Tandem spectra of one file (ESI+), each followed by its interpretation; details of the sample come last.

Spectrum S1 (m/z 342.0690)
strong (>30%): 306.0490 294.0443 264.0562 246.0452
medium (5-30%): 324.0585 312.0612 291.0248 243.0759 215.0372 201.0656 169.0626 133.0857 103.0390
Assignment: Losses from the precursor: H2O to 324.0585, 2 H2O to 306.0490. Low-mass fragments fit 133.0857 C6H13O3+, 103.0390 C4H7O3+. It comes off at 139 s.

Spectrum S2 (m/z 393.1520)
strong (>30%): 300.1090 [C14H14N5O3+ loss of C2H7NO3] 216.0883 [C10H10N5O+ loss of C6H11NO5]
medium (5-30%): 393.1565 [C16H21N6O6+ (precursor)] 361.1259 [C15H17N6O5+ loss of CH4O] 300.1413 240.0893 [C14H12N2O2+•] 204.0883 [C9H10N5O+ loss of C7H11NO5]
weak (<5%): 301.1107 268.0832 230.1042 217.0925 191.0750 70.0653 52.9421
Assignment: [M+H]+ of C16H20N6O6; best candidate, uncertain: COC(=O)NC(C(=O)OC)C(O)Cc1c(C)nc2n(C)c3nc[nH]c3c(=O)n12. Confidence 0.66. It comes off at 147 s.
Possible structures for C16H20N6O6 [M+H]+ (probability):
  COC(=O)NC(C(=O)OC)C(O)Cc1c(C)nc2n(C)c3nc[nH]c3c(=O)n12 (66%)
  COC(=O)NC(CC(O)c1c(C)nc2n(C)c3nc[nH]c3c(=O)n12)C(=O)OC (in silico) (3%)
  not listed (31%)

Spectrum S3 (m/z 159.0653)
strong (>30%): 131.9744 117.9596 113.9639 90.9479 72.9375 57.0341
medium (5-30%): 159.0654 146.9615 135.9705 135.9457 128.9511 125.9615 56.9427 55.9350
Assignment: Best ion formula, uncertain: C7H11O4+. The call may need more than this one scan. Some main peaks are unassigned, so the spectrum may be mixed. It comes off at 132 s.

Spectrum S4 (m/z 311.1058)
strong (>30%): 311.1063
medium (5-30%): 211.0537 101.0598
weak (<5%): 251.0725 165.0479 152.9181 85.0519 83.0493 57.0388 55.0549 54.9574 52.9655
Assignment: Tentative formulas, best first: C14H19N2O4S+ (score 0.76, explains 64%); C22H15O2+ (score 0.24, explains 51%). Top candidate: [M+H]+ of C14H18N2O4S. Assuming C14H19N2O4S+: assigned ions: 211.0537 C9H11N2O2S+, 165.0479 C8H9N2S+, 101.0598 C5H9O2+, 83.0493 C5H7O+, 55.0549 C4H7+. It comes off at 130 s.

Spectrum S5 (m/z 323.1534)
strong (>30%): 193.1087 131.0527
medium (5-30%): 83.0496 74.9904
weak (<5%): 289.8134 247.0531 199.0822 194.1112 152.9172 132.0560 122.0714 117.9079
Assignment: Tentative formulas, best first: C15H23N4O2S+ (score 0.74, explains 79%). Top candidate: [M+H]+ of C15H22N4O2S. Assuming C15H23N4O2S+: peaks explained: 193.1087 C9H13N4O+, 131.0527 C6H11OS+, 83.0496 C5H7O+, 74.9904 C2H3OS+. It comes off at 141 s.

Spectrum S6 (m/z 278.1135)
strong (>30%): 216.1136 [C12H14N3O+ loss of CH2O3] 204.0441 156.0115 124.0872 [C6H10N3+ loss of C7H6O4]
medium (5-30%): 278.1120 [C13H16N3O4+ (precursor)] 260.1034 [C13H14N3O3+ loss of H2O] 242.0926 [C13H12N3O2+ loss of 2 H2O] 213.1143 136.0619 108.0445 [C6H6NO+ loss of C7H10N2O3] 80.9482 68.0498 [C4H6N+]
weak (<5%): 175.1437 57.9828
Assignment: Composition C13H16N3O4+; not identified further. This scan alone may not settle the call. Confidence 0.97. It comes off at 139 s.

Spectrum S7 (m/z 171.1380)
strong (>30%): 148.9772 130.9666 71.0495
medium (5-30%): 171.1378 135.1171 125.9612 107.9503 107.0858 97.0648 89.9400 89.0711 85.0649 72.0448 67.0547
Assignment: Tentatively the lipid FA 10:1 (C10H18O2, [M+H]+). Some main peaks are unassigned, so the spectrum may be mixed. It comes off at 140 s.

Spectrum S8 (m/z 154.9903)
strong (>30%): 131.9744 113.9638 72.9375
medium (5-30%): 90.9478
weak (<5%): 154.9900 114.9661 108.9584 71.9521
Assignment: Reads as inorganic or metal-containing ion. Confidence 0.80. It comes off at 137 s.

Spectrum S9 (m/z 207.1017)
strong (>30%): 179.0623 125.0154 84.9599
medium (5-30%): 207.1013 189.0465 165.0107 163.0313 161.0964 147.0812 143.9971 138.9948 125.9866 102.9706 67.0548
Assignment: Composition C12H15O3+; not identified further. This scan alone may not settle the call. Some main peaks are unassigned, so the spectrum may be mixed. It comes off at 143 s.

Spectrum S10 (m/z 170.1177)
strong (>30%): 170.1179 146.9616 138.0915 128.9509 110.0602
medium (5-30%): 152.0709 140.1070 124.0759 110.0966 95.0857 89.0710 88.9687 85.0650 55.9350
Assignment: C9H16NO2+; most likely C9H15NO2 as [M+H]+. No structure assigned. It comes off at 133 s.

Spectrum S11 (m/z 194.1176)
strong (>30%): 194.1178 [C11H16NO2+ (precursor)] 135.0442 [C8H7O2+ loss of C3H9N]
medium (5-30%): 58.0657 [C3H8N+ loss of C8H8O2]
weak (<5%): 170.9744 136.0475 129.9790 112.9787 111.9684 108.0194 107.0492 [C7H7O+ loss of C4H9NO] 71.9525 60.0087 56.0503
Assignment: Tentatively (4-carboxyphenyl)methyl-trimethylazanium, C[N+](C)(C)Cc1ccc(C(=O)O)cc1 or a related isomer (C11H16NO2, [M]+). Confidence 0.52. It comes off at 127 s.
Possible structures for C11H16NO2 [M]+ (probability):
  (4-carboxyphenyl)methyl-trimethylazanium, C[N+](C)(C)Cc1ccc(C(=O)O)cc1 (48%)
  (3-carboxyphenyl)methyl-trimethylazanium, C[N+](C)(C)Cc1cccc(C(=O)O)c1 (6%)
  not listed (46%)

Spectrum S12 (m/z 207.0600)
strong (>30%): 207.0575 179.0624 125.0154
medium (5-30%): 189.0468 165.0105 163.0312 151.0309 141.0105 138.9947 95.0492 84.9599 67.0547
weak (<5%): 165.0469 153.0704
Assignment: Low-mass fragments fit 95.0492 C6H7O+, 67.0547 C5H7+. It comes off at 146 s.

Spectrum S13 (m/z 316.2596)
strong (>30%): 316.2601 [C16H34N3O3+ (precursor)] 133.1339 [C6H17N2O+ loss of C10H17NO2] 116.1071 [C6H14NO+] 98.0968 [C6H12N+] 86.0966 [C5H12N+] 85.0399 [C3H5N2O+]
medium (5-30%): 272.9394 184.1328 [C10H18NO2+ loss of C6H16N2O] 176.0517 173.1165 156.1384 [C9H18NO+ loss of C7H16N2O2] 72.0814 [C4H10N+]
Assignment: C16H34N3O3+; most likely C16H33N3O3 as [M+H]+. No structure assigned. Likely class: Carboxylic acids and derivatives. This scan alone may not settle the call. Confidence 0.78. It comes off at 137 s.

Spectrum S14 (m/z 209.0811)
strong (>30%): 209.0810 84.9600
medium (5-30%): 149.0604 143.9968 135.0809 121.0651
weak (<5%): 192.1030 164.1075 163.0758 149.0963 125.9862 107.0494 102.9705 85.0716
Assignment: Best ion formula, uncertain: C11H13O4+. This scan alone may not settle the call. It comes off at 128 s.

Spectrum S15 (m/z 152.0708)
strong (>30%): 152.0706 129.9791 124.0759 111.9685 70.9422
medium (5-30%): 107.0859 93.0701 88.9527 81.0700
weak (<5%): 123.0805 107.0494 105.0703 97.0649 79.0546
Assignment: Losses from the precursor: CO to 124.0759. Low-mass fragments fit 124.0759 C7H10NO+, 93.0701 C7H9+, 81.0700 C6H9+. It comes off at 134 s.

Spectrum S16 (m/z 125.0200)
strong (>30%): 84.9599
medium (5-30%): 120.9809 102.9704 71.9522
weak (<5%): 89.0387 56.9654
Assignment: Reads as inorganic or metal-containing ion. Confidence 0.80. It comes off at 147 s.

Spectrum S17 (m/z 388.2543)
strong (>30%): 133.0860 [C6H13O3+ (piece *CCOCCOCCO)] 89.0599 [C4H9O2+ (piece *CCOCCO)]
medium (5-30%): 371.2283 [C16H35O9+ loss of NH3] 177.1126 [C8H17O4+ (piece *CCOCCOCCOCCO)]
weak (<5%): 372.2322 155.1596 134.0888 90.0631 87.0442
Assignment: Likely Octaethylene glycol, OCCOCCOCCOCCOCCOCCOCCOCCO (C16H34O9, [M+NH4]+). Confidence 0.82. It comes off at 149 s.
Possible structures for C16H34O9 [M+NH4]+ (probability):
  Octaethylene glycol, OCCOCCOCCOCCOCCOCCOCCOCCO (82%)
  not listed (18%)

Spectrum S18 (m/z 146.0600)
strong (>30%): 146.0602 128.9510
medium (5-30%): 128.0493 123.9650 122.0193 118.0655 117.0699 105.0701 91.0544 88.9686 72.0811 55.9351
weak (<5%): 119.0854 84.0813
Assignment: Best ion formula, uncertain: C9H8NO+. It comes off at 138 s.

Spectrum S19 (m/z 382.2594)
strong (>30%): 382.2598 [C21H36NO5+ (precursor)] 91.0543 [C7H7+]
medium (5-30%): 290.1973 [C14H28NO5+ loss of C7H8] 180.1029 [C10H14NO2+] 173.1295 58.0658 [C3H8N+]
weak (<5%): 364.2511 234.1549 165.0562 136.0759 [C8H10NO+] 132.8802 86.0968 [C5H12N+] 84.0811 [C5H10N+]
Assignment: Best ion formula, uncertain: C21H36NO5+. This scan alone may not settle the call. Confidence 0.74. It comes off at 136 s.

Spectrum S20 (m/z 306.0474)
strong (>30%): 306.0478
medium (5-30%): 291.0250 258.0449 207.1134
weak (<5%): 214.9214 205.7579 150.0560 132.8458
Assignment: Losses from the precursor: CH4S to 258.0449. It comes off at 139 s.

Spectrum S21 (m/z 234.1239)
strong (>30%): 234.1239 [C12H16N3O2+ (precursor)] 216.1134 [C12H14N3O+ loss of H2O]
medium (5-30%): 198.1029 [C12H12N3+ loss of 2 H2O]
weak (<5%): 217.8556 146.0607 134.9131 76.0247 74.0350
Assignment: C12H16N3O2+; most likely C12H15N3O2 as [M+H]+. No structure assigned. This scan alone may not settle the call. Confidence 0.74. It comes off at 138 s.

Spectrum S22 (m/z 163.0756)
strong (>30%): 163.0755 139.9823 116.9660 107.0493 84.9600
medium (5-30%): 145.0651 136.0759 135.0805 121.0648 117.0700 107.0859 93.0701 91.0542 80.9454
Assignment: Composition C10H11O2+; not identified further. It comes off at 135 s.

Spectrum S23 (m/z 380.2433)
strong (>30%): 380.2455 [C21H34NO5+ (precursor)] 91.0544 [C7H7+]
medium (5-30%): 288.1804 [C14H26NO5+ loss of C7H8] 264.1960 [C16H26NO2+ loss of C5H8O3] 172.1331 [C9H18NO2+] 58.0657 [C3H8N+]
weak (<5%): 347.3417 138.0555 [C7H8NO2+] 89.9634 85.8953 61.9500
Assignment: Best ion formula, uncertain: C21H34NO5+. Confidence 0.79. It comes off at 148 s.

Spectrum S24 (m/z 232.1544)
strong (>30%): 186.1493 [C10H20NO2+ loss of CH2O2] 168.1386 [C10H18NO+ loss of CH2O2 + H2O]
medium (5-30%): 204.9331 192.0653 176.9370 169.1385 158.9287 146.0604 84.9600
Assignment: Best ion formula, uncertain: C11H22NO4+. Likely class: Carboxylic acids and derivatives. This scan alone may not settle the call. Confidence 0.90. It comes off at 141 s.

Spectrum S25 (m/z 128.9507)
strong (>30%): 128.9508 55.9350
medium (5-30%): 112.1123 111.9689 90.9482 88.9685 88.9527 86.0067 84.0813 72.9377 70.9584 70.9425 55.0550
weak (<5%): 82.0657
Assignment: Reads as inorganic or metal-containing ion. Confidence 0.80. It comes off at 141 s.

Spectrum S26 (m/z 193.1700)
strong (>30%): 193.1702 [C12H21N2+ (precursor)] 123.0918 [C7H11N2+ loss of C5H10]
medium (5-30%): 135.0442 133.1012 [C10H13+ loss of C2H8N2] 71.0859 [C5H11+ loss of C7H10N2] 58.0657 [C3H8N+ loss of C9H13N]
weak (<5%): 175.1117 147.1171 147.0639 133.0646 124.0954 111.9685 105.0699 95.0492
Assignment: Best ion formula, uncertain: C12H21N2+. Confidence 0.88. It comes off at 137 s.

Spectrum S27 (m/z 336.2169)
strong (>30%): 336.2172 [C19H30NO4+ (precursor)] 91.0544 [C7H7+]
medium (5-30%): 292.1094 244.1546 [C12H22NO4+ loss of C7H8] 58.0657 [C3H8N+]
weak (<5%): 308.8514 245.1607 215.9504 198.8232 92.0577 78.8786 72.0870 67.9246 59.9421
Assignment: Best ion formula, uncertain: C19H30NO4+. Confidence 0.74. It comes off at 148 s.

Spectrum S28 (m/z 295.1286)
strong (>30%): 295.1293 [C14H19N2O5+ (precursor)]
medium (5-30%): 195.0773 [C9H11N2O3+ loss of C5H8O2] 107.0498 [C7H7O+ loss of C7H12N2O4] 101.0600 [C5H9O2+ loss of C9H10N2O3] 100.0759 [C5H10NO+ loss of C9H9NO4] 82.0658 [C5H8N+]
weak (<5%): 185.1585 136.0758 [C8H10NO+ loss of C6H9NO4] 109.8811 82.9455 74.0429 55.0549 [C4H7+]
Assignment: Best ion formula, uncertain: C14H19N2O5+. Confidence 0.69. It comes off at 142 s.

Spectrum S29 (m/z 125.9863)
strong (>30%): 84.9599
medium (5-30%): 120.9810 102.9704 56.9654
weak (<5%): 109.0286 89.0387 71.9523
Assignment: Probably not a sample metabolite as such: calcium adduct ion, CaC3H4NO2+. Confidence 0.65. It comes off at 144 s.

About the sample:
Organism: Rattus norvegicus
Mass spectrometer: Q Exactive
Preparation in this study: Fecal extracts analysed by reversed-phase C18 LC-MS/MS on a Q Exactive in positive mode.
Treatment: control diet
Material: feces
Setting: chronic disruption of rhythms
Title: ONR Primary - Rat - fecal
Repository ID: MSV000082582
